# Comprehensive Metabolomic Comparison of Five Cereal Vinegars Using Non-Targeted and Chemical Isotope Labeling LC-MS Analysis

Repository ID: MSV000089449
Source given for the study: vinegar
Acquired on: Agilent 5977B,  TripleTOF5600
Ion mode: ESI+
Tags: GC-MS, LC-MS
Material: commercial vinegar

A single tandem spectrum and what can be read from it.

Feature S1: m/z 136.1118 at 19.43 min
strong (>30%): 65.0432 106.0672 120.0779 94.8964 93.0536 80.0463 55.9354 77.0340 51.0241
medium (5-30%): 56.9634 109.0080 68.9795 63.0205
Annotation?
Composition C9H14N+; not identified further. May be an in-source fragment. Much of the strong signal is not assigned to this ion.
